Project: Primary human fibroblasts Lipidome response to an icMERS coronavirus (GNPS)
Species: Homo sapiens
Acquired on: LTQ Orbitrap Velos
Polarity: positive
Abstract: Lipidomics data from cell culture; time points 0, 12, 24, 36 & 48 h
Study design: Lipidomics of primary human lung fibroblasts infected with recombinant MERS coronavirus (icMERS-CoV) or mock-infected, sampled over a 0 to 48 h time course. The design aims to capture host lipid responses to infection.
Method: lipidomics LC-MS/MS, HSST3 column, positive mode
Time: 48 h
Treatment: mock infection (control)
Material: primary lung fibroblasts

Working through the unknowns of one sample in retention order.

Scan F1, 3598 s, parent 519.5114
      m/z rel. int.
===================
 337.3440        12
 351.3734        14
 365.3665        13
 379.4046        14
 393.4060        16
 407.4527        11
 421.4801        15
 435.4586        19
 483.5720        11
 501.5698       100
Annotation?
Best ion formula, uncertain: C35H67O2+. A better scan would help confirm this. Some main peaks are unassigned, so the spectrum may be mixed.

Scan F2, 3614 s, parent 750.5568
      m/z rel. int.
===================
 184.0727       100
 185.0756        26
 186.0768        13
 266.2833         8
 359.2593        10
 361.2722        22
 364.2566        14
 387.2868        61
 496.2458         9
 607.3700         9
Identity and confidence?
No confident formula. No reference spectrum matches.

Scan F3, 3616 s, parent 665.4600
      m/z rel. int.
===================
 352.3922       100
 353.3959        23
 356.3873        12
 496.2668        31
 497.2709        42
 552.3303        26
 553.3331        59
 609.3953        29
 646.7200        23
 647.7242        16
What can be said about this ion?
Best ion formula, uncertain: C42H64O4P+. What was isolated is the M+2 isotope of that ion.

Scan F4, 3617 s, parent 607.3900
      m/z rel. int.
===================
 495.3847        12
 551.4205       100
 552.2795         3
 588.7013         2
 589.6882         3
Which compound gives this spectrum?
Best ion formula, uncertain: C38H56O4P+. A better scan would help confirm this. Some main peaks are unassigned, so the spectrum may be mixed.

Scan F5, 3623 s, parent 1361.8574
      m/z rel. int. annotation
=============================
 388.1196         1 C14H23NNaO10+
 730.2361         1
 996.7291        14
 997.7315         3
1158.7809         5 C60H113NNaO18+
1159.7817         1
1361.8600       100 C68H126N2NaO23+ precursor
Annotation?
Likely formula C68H126N2O23 ([M+Na]+, ion C68H126N2NaO23+).
Structure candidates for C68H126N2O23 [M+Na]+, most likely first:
- Gb4Cer d18:1/24:0, CCCCCCCCCCCCCC=CC(O)C(COC1OC(CO)C(OC2OC(CO)C(OC3OC(CO)C(O)C(OC4OC(CO)C(O)C(O)C4NC(C)=O)C3O)C(O)C2O)C(O)C1O)NC(=O)CCCCCCCCCCCCCCCCCCCCCCC (0.12)
- none of these (0.88)

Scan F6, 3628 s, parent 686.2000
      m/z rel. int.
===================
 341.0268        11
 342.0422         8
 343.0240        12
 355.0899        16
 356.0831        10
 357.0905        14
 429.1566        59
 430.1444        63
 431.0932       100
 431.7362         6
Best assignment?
Likely siloxane background ion. A better scan would help confirm this.

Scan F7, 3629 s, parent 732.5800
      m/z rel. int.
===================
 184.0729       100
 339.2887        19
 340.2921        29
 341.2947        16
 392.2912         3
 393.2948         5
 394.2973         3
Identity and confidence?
Best ion formula, uncertain: C41H81NO7P+. What was isolated is the M+2 isotope of that ion.

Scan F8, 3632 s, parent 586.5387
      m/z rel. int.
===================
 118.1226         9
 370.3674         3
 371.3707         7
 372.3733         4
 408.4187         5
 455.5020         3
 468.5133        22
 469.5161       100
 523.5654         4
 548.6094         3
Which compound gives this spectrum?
Best ion formula, uncertain: C35H72NO5+. A better scan would help confirm this.

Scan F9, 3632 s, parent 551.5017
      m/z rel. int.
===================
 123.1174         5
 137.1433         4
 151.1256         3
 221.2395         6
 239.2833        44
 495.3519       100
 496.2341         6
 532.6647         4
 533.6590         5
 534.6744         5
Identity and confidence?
Composition C35H67O4+; not identified further. A better scan would help confirm this. Some main peaks are unassigned, so the spectrum may be mixed.

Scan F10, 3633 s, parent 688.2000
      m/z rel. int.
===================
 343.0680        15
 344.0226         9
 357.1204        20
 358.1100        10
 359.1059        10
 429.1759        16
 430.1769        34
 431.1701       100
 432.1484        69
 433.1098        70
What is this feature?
Tentative formulas, best first: C36H34NO13+, score 0.40. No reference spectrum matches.

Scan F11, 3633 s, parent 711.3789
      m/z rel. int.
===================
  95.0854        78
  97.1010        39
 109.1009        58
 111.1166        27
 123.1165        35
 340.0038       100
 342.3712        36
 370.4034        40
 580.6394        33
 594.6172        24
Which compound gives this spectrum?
Low-mass fragments fit 123.1165 C9H15+, 111.1166 C8H15+, 109.1009 C8H13+, 97.1010 C7H13+, 95.0854 C7H11+. No confident formula. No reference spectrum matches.

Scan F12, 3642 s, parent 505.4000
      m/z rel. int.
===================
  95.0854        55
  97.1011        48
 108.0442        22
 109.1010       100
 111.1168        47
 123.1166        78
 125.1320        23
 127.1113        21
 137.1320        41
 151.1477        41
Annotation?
Low-mass fragments fit 151.1477 C11H19+, 137.1320 C10H17+, 125.1320 C9H17+, 123.1166 C9H15+, 111.1168 C8H15+, 109.1010 C8H13+, 108.0442 C6H6NO+, 97.1011 C7H13+, 95.0854 C7H11+. Tentative formulas, best first: C30H53N2O4+, score 0.22; C35H53O2+, score 0.22; C28H58O5P+, score 0.17. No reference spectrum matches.

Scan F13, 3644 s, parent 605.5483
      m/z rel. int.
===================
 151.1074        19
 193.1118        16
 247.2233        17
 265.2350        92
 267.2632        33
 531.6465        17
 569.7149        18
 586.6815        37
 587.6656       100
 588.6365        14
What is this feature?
Composition C39H73O4+; not identified further. A better scan would help confirm this.

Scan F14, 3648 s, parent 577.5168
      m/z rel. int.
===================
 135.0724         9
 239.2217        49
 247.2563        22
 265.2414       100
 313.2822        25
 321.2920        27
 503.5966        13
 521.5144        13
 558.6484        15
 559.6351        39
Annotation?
Composition C37H69O4+; not identified further. A better scan would help confirm this. Some main peaks are unassigned, so the spectrum may be mixed.

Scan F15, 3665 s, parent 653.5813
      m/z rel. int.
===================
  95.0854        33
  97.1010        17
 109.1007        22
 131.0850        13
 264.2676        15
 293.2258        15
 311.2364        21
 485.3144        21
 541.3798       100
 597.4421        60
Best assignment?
Low-mass fragments fit 131.0850 C10H11+, 109.1007 C8H13+, 97.1010 C7H13+, 95.0854 C7H11+. No confident formula. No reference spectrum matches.

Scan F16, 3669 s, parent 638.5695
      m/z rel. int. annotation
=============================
 267.2677         4 C18H35O+
 283.2624        93 C18H35O2+
 296.3296         5 C20H42N+
 310.3100         3
 311.2936       100 C20H39O2+
 323.3304         5 C22H43O+
 339.2879         4 C21H39O3+
 352.3928         5 C24H50N+
 424.4138         6 C27H54NO2+
 620.6342        17
Best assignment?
Likely formula C39H72O5 ([M+NH4]+, ion C39H76NO5+). A better scan would help confirm this.

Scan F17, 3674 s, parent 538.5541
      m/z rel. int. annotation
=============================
 149.0443        13
 239.2363       100 C16H31O+
 267.2674        91 C18H35O+
 282.2785        14 C18H36NO+
 283.2822        10
 299.0603        12
 301.0580        12
 366.4084        64 C25H52N+
 417.0337        10
 520.5939         9
Annotation?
Likely formula C35H71NO2 ([M+H]+, ion C35H72NO2+).

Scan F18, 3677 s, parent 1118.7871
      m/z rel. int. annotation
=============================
 252.2673        11 C17H34N+
 264.2677       100 C18H34N+
 282.2785        13 C18H36NO+
 368.3846         2
 614.6127         3
 616.6387         4
 632.6309         7 C42H82NO2+
What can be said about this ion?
[M+H-H2O]+ of C60H113NO18; a weak lead is CCCCCCCCCCCCCC=CC(O)C(COC1OC(CO)C(OC2OC(CO)C(OC3OC(CO)C(O)C(O)C3O)C(O)C2O)C(O)C1O)NC(=O)CCCCCCCCCCCCCCCCCCCCCCC or something close to it. Likely class: Sphingolipids.
Structure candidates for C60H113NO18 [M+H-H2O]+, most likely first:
- CCCCCCCCCCCCCC=CC(O)C(COC1OC(CO)C(OC2OC(CO)C(OC3OC(CO)C(O)C(O)C3O)C(O)C2O)C(O)C1O)NC(=O)CCCCCCCCCCCCCCCCCCCCCCC (0.15)
- CCCCCCCCCCCCCC=CC(O)C(COC1OC(CO)C(O)C(OC2OC(CO)C(O)C(O)C2O)C1OC1OC(CO)C(O)C(O)C1O)NC(=O)CCCCCCCCCCCCCCCCCCCCCCC (0.07)
- CCCCCCCCCCCCCC=CC(O)C(COC1OC(COC2OC(CO)C(OC3OC(CO)C(O)C(O)C3O)C(O)C2O)C(O)C(O)C1O)NC(=O)CCCCCCCCCCCCCCCCCCCCCCC (0.06)
- iGb3Cer d18:1/24:0, CCCCCCCCCCCCCC=CC(O)C(COC1OC(CO)C(OC2OC(CO)C(O)C(OC3OC(CO)C(O)C(O)C3O)C2O)C(O)C1O)NC(=O)CCCCCCCCCCCCCCCCCCCCCCC (0.06)
- none of these (0.66)

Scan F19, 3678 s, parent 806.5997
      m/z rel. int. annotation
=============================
  95.0854         6  C7H11+
 119.0854         6  C9H11+
 184.0728       100 C5H15NO4P+
 294.3148         6 C20H40N+
 322.3459         9 C22H44N+
 361.2724        10 C23H37O3+
 387.2880        55 C25H39O3+
 392.2911         7 C20H43NO4P+
 415.3195        24 C27H43O3+
 420.3223        12 C22H47NO4P+
Best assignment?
Best ion formula, uncertain: C47H85NO7P+.

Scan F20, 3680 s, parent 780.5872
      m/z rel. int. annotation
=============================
 361.2863        22
 389.3636        12
 392.3402        28
 420.3636       100 C30H46N+
 421.0216         5
 639.6075         5 C44H79O2+
 762.6970        18
Identity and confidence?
Best ion formula, uncertain: C45H83NO7P+. A better scan would help confirm this.

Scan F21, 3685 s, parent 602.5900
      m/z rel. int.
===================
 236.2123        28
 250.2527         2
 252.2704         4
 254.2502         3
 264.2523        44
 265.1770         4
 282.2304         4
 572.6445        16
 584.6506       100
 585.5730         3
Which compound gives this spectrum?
Likely inorganic or metal-containing ion. A better scan would help confirm this.

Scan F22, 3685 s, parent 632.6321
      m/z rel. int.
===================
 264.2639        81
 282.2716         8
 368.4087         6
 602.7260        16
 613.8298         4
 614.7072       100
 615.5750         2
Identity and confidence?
Best ion formula, uncertain: C42H82NO2+. Some main peaks are unassigned, so the spectrum may be mixed.

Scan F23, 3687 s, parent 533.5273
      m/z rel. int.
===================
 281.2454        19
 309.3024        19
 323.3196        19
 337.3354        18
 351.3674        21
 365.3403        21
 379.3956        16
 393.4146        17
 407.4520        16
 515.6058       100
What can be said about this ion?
Best ion formula, uncertain: C36H69O2+. Some main peaks are unassigned, so the spectrum may be mixed.

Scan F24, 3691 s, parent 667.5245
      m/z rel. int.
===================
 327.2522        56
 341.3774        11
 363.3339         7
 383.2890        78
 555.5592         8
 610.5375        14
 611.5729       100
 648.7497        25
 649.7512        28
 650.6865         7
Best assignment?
Composition C41H72NaO5+; not identified further. A better scan would help confirm this.

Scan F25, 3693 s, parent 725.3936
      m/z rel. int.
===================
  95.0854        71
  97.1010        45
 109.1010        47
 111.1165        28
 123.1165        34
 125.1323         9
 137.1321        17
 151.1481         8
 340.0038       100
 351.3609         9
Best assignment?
Low-mass fragments fit 151.1481 C11H19+, 137.1321 C10H17+, 125.1323 C9H17+, 123.1165 C9H15+, 111.1165 C8H15+, 109.1010 C8H13+, 97.1010 C7H13+, 95.0854 C7H11+. No confident formula. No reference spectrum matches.

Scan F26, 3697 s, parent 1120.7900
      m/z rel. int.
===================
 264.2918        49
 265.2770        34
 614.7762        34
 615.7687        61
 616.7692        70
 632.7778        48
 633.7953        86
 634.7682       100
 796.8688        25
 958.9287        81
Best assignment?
Best ion formula, uncertain: C60H112NO17+. What was isolated is the M+2 isotope of that ion.

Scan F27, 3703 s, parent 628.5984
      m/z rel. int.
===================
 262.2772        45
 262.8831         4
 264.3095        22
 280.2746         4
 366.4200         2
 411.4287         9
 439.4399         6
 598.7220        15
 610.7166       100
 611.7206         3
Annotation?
Composition C42H78NO2+; not identified further. A better scan would help confirm this. Some main peaks are unassigned, so the spectrum may be mixed.

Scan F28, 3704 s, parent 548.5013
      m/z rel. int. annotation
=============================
  95.0852        47  C7H11+
  97.1010        57  C7H13+
 109.1009        73  C8H13+
 111.1167        46  C8H15+
 123.1164        78  C9H15+
 151.1472        30 C11H19+
 264.2676        94 C18H34N+
 490.4943        33 C33H64NO+ (C2H2O2 lost)
 530.5280        46
 548.5034       100 C35H66NO3+ precursor
What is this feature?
Likely the lipid Cer 35:3;O2 (C35H65NO3, [M+H]+).

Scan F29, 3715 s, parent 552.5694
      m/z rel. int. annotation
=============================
  95.0854        42  C7H11+
 109.1010        34  C8H13+
 123.1166        17  C9H15+
 253.2519        37 C17H33O+
 267.2675        36 C18H35O+
 268.2993        28 C18H38N+
 296.3304       100 C20H42N+
 300.3254        16 C19H42NO+
 534.5431        25
 534.6083        38
Which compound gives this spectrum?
Likely formula C36H73NO2 ([M+H]+, ion C36H74NO2+).
Structure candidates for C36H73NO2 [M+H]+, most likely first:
- N-(1-hydroxyoctadecan-2-yl)octadecanamide, CCCCCCCCCCCCCCCCCC(=O)NC(CO)CCCCCCCCCCCCCCCC (0.06)
- N-hydroxy-N-octadecyloctadecanamide, CCCCCCCCCCCCCCCCCCN(O)C(=O)CCCCCCCCCCCCCCCCC (0.05)
- none of these (0.89)

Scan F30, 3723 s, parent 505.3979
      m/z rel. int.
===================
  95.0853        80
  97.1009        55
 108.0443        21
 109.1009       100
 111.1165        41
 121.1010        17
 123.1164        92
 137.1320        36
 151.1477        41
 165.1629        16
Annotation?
Tentative formulas, best first: C30H53N2O4+, score 0.74. Top candidate: [M+H]+ of C30H52N2O4. Under C30H53N2O4+: main product ions: 165.1629 C12H21+, 151.1477 C11H19+, 137.1320 C10H17+, 123.1164 C9H15+, 121.1010 C9H13+, 111.1165 C8H15+, 109.1009 C8H13+, 108.0443 C6H6NO+, 97.1009 C7H13+, 95.0853 C7H11+. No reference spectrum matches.
